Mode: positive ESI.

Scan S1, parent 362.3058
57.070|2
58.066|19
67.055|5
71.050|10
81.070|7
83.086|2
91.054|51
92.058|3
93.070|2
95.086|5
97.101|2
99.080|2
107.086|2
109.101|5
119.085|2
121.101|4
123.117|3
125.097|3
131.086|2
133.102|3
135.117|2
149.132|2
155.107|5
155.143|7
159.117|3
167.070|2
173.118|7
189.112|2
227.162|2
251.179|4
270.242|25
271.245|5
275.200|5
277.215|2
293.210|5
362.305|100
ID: Ion formula probably C23H40NO2+. A better scan would help confirm this. RT = 261 s.
Assigned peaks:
  58.066 = C3H8N+
  67.055 = C5H7+
  71.050 = C4H7O+
  81.070 = C6H9+
  83.086 = C6H11+
  91.054 = C7H7+
  93.070 = C7H9+
  95.086 = C7H11+
  97.101 = C7H13+
  107.086 = C8H11+
  109.101 = C8H13+
  119.085 = C9H11+
  123.117 = C9H15+
  125.097 = C8H13O+
  131.086 = C10H11+
  133.102 = C10H13+
  135.117 = C10H15+
  155.107 = C9H15O2+
  155.143 = C10H19O+
  159.117 = C12H15+
  270.242 = C16H32NO2+ (loss of C7H8)
  275.200 = C18H27O2+ (loss of C5H13N)
  362.305 = C23H40NO2+ precursor

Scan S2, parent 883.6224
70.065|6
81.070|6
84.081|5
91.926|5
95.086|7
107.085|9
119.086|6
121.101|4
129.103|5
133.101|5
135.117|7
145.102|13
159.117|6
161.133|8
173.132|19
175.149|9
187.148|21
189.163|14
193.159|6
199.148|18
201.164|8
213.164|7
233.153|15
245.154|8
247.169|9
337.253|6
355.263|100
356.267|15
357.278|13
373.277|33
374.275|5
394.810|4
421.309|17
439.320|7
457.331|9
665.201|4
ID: Tentatively the lipid CAR 17:2;O2 (C24H43NO6, [2M+H]+). This ion alone may not settle the call. RT = 261 s.
Assigned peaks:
  70.065 = C4H8N+
  81.070 = C6H9+
  84.081 = C5H10N+
  95.086 = C7H11+
  107.085 = C8H11+
  119.086 = C9H11+
  129.103 = C6H13N2O+
  133.101 = C10H13+
  135.117 = C10H15+
  145.102 = C11H13+
  159.117 = C12H15+
  161.133 = C12H17+
  173.132 = C13H17+
  175.149 = C13H19+
  187.148 = C14H19+
  189.163 = C14H21+
  193.159 = C13H21O+
  199.148 = C15H19+
  201.164 = C15H21+
  213.164 = C16H21+
  233.153 = C15H21O2+
  245.154 = C16H21O2+
  247.169 = C16H23O2+
  337.253 = C24H33O+
  355.263 = C24H35O2+
  357.278 = C24H37O2+
  373.277 = C27H35N+•
  421.309 = C29H41O2+
  439.320 = C29H43O3+
  457.331 = C29H45O4+

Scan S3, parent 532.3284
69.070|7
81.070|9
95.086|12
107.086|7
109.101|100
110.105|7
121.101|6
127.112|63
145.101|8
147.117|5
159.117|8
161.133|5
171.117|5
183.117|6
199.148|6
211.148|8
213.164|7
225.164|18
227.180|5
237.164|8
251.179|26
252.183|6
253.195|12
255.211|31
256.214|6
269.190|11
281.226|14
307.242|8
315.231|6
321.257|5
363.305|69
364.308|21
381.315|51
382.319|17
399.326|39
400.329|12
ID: Ion formula probably C27H50NO7S+. RT = 262 s.
Assigned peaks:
  69.070 = C5H9+
  81.070 = C6H9+
  95.086 = C7H11+
  107.086 = C8H11+
  109.101 = C8H13+
  127.112 = C8H15O+
  145.101 = C11H13+
  147.117 = C11H15+
  159.117 = C12H15+
  161.133 = C12H17+
  171.117 = C13H15+
  183.117 = C14H15+
  199.148 = C15H19+
  211.148 = C16H19+
  213.164 = C16H21+
  225.164 = C17H21+
  227.180 = C17H23+
  237.164 = C18H21+
  251.179 = C19H23+
  253.195 = C19H25+
  255.211 = C19H27+
  269.190 = C19H25O+
  281.226 = C21H29+
  321.257 = C24H33+

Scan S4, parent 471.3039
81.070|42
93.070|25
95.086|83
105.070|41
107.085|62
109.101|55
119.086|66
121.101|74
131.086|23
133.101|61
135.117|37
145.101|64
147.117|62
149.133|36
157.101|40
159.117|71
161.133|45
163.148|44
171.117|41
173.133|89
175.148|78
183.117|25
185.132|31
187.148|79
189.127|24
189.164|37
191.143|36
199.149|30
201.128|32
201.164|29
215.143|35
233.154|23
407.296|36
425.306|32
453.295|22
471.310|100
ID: Candidate ion formulas, none certain: C36H39+ 0.61; C24H43N2O7+ 0.23; C28H43N2O2S+ 0.11. Assuming C36H39+: fragment formulas: 201.164 C15H21+, 199.149 C15H19+, 189.164 C14H21+, 187.148 C14H19+, 185.132 C14H17+, 183.117 C14H15+, 175.148 C13H19+, 173.133 C13H17+, 171.117 C13H15+, 163.148 C12H19+, 161.133 C12H17+, 159.117 C12H15+, 157.101 C12H13+, 149.133 C11H17+, 147.117 C11H15+, 145.101 C11H13+, 135.117 C10H15+, 133.101 C10H13+, 131.086 C10H11+, 119.086 C9H11+, 109.101 C8H13+, 107.085 C8H11+, 105.070 C8H9+, 95.086 C7H11+, 93.070 C7H9+, 81.070 C6H9+. RT = 262 s

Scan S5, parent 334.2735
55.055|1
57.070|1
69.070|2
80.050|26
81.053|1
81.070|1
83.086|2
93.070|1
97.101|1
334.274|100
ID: [M]+ of C21H36NO2; probably 16-pyridin-1-ium-1-ylhexadecanoic acid, O=C(O)CCCCCCCCCCCCCCC[n+]1ccccc1 or a near isomer. RT = 262 s.
Assigned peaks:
  57.070 = C4H9+
  69.070 = C5H9+
  80.050 = C5H6N+
  83.086 = C6H11+
  334.274 = C21H36NO2+ precursor
Possible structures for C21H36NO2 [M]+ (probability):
  16-pyridin-1-ium-1-ylhexadecanoic acid, O=C(O)CCCCCCCCCCCCCCC[n+]1ccccc1, p=0.72
  something else, p=0.28

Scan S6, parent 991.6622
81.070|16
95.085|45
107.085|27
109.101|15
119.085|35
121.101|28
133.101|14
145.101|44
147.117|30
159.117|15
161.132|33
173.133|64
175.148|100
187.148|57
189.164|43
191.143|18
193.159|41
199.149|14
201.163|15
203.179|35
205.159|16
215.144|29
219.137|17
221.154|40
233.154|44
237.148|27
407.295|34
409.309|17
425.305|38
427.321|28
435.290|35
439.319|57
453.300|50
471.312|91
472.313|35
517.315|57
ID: Fragments with one fitting formula: 173.133 C13H17+, 161.132 C12H17+, 159.117 C12H15+, 147.117 C11H15+, 145.101 C11H13+, 133.101 C10H13+, 119.085 C9H11+, 109.101 C8H13+, 107.085 C8H11+, 95.085 C7H11+, 81.070 C6H9+. RT = 264 s

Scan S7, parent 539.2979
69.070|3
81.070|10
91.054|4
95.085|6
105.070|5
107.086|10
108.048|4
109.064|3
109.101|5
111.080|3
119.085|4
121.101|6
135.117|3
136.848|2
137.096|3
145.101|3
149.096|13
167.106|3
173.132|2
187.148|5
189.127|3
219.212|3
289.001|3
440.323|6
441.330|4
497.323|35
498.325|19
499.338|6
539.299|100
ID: Ion formula probably C30H44NaO7+. A better scan would help confirm this. RT = 264 s

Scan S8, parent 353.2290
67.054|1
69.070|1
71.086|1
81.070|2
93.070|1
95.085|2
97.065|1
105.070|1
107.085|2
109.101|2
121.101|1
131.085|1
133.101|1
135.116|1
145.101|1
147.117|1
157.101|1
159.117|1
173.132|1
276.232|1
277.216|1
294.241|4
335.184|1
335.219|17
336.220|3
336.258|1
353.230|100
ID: Tentatively the lipid FA 18:1;O3 (C18H34O5, [M+Na]+). A better scan would help confirm this. RT = 265 s.
Assigned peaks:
  67.054 = C5H7+
  69.070 = C5H9+
  81.070 = C6H9+
  93.070 = C7H9+
  95.085 = C7H11+
  107.085 = C8H11+
  109.101 = C8H13+
  131.085 = C10H11+
  133.101 = C10H13+
  135.116 = C10H15+
  147.117 = C11H15+
  157.101 = C12H13+
  277.216 = C18H29O2+ (loss of H5NaO3)
  335.219 = C18H32NaO4+ (loss of H2O)
  353.230 = C18H34NaO5+ precursor

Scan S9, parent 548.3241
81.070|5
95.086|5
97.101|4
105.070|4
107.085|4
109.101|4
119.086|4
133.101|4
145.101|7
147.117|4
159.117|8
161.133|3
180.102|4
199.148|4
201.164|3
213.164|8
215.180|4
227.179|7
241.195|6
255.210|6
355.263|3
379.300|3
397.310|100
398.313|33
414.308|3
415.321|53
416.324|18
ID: Ion C27H50NO8S+, likely [M+NH4]+ of C27H46O8S; structure open. RT = 265 s

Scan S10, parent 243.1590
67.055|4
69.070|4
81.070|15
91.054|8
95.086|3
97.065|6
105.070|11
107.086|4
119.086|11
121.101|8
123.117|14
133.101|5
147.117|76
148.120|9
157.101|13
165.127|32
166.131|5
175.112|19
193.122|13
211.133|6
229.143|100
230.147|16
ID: Tentatively the lipid FA 12:2;O2 methyl ester (C13H22O4, [M+H]+). RT = 265 s.
Assigned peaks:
  67.055 = C5H7+
  69.070 = C5H9+
  81.070 = C6H9+
  91.054 = C7H7+
  97.065 = C6H9O+
  105.070 = C8H9+
  119.086 = C9H11+
  123.117 = C9H15+
  133.101 = C10H13+
  147.117 = C11H15+ (loss of C2H8O4)
  157.101 = C12H13+ (loss of CH10O4)
  165.127 = C11H17O+ (loss of C2H6O3)
  175.112 = C12H15O+ (loss of CH8O3)
  193.122 = C12H17O2+ (loss of CH6O2)
  211.133 = C12H19O3+ (loss of CH4O)
  229.143 = C12H21O4+ (loss of CH2)

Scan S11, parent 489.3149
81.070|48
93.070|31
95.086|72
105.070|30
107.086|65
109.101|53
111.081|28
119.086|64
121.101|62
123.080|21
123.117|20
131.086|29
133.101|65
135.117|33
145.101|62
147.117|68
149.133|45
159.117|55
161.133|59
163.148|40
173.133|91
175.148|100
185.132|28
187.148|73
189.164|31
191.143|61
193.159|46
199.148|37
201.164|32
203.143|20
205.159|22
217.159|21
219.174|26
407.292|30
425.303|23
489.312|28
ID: Fragments with one fitting formula: 173.133 C13H17+, 163.148 C12H19+, 161.133 C12H17+, 159.117 C12H15+, 149.133 C11H17+, 147.117 C11H15+, 145.101 C11H13+, 135.117 C10H15+, 133.101 C10H13+, 131.086 C10H11+, 123.117 C9H15+, 123.080 C8H11O+, 119.086 C9H11+, 111.081 C7H11O+, 109.101 C8H13+, 107.086 C8H11+, 105.070 C8H9+, 95.086 C7H11+, 93.070 C7H9+, 81.070 C6H9+. Candidate ion formulas, none certain: C36H41O+ 0.37; C28H45N2O3S+ 0.09. RT = 267 s

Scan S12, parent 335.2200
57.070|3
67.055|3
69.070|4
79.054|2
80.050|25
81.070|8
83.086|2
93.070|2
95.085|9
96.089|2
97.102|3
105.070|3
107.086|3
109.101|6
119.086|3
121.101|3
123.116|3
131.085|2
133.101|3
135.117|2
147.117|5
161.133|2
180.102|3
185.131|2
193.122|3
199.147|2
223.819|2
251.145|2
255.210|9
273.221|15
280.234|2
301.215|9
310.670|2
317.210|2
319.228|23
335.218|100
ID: Fragments with one fitting formula: 147.117 C11H15+, 135.117 C10H15+, 133.101 C10H13+, 131.085 C10H11+, 123.116 C9H15+, 119.086 C9H11+, 109.101 C8H13+, 107.086 C8H11+, 105.070 C8H9+, 97.102 C7H13+, 95.085 C7H11+, 93.070 C7H9+, 83.086 C6H11+, 81.070 C6H9+, 80.050 C5H6N+, 79.054 C6H7+, 69.070 C5H9+, 67.055 C5H7+, 57.070 C4H9+. RT = 268 s

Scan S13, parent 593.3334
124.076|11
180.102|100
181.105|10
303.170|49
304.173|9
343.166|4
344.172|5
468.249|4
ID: Tentatively Urobilinogen, CCC1=C(C)C(Cc2[nH]c(Cc3[nH]c(CC4NC(=O)C(C)=C4CC)c(C)c3CCC(=O)O)c(CCC(=O)O)c2C)NC1=O (C33H44N4O6, [M+H]+). RT = 268 s.
Assigned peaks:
  124.076 = C7H10NO+
  180.102 = C10H14NO2+
  303.170 = C17H23N2O3+
Possible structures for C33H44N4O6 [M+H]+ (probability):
  Urobilinogen, CCC1=C(C)C(Cc2[nH]c(Cc3[nH]c(CC4NC(=O)C(C)=C4CC)c(C)c3CCC(=O)O)c(CCC(=O)O)c2C)NC1=O, p=0.65
  CCC1=C(C)C(Cc2[nH]c(Cc3[nH]c(CC4NC(=O)C(CC)=C4C)c(C)c3CCC(=O)O)c(CCC(=O)O)c2C)NC1=O, p=0.06
  something else, p=0.29

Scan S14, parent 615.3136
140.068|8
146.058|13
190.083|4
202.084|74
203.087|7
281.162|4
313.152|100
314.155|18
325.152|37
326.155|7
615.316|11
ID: Likely Urobilinogen, CCC1=C(C)C(Cc2[nH]c(Cc3[nH]c(CC4NC(=O)C(C)=C4CC)c(C)c3CCC(=O)O)c(CCC(=O)O)c2C)NC1=O (C33H44N4O6, [M+Na]+). RT = 268 s.
Assigned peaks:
  140.068 = C5H11NNaO2+
  146.058 = C7H9NNaO+
  202.084 = C10H13NNaO2+
  615.316 = C33H44N4NaO6+ precursor
Possible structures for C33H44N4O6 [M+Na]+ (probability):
  Urobilinogen, CCC1=C(C)C(Cc2[nH]c(Cc3[nH]c(CC4NC(=O)C(C)=C4CC)c(C)c3CCC(=O)O)c(CCC(=O)O)c2C)NC1=O, p=0.73
  CCC1=C(C)C(Cc2[nH]c(Cc3[nH]c(CC4NC(=O)C(CC)=C4C)c(C)c3CCC(=O)O)c(CCC(=O)O)c2C)NC1=O, p=0.08
  something else, p=0.19

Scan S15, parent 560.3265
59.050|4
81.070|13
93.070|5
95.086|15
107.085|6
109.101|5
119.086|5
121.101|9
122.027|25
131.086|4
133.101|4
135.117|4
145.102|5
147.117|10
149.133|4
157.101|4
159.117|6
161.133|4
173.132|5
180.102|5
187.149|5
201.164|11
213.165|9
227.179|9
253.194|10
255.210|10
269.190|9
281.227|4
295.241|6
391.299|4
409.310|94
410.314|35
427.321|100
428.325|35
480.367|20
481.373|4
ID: Ion formula probably C28H50NO8S+. RT = 269 s

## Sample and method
Source: Mus musculus
Mass spectrometer: Q Exactive
Study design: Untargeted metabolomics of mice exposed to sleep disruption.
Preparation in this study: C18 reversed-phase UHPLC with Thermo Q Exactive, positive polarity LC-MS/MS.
Strain: C57BL/6N
Treatment: sleep disruption (group not specified)
Method: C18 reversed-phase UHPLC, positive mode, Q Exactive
Data set: ONR MouseStudy
Tags: Sleep disruption
MassIVE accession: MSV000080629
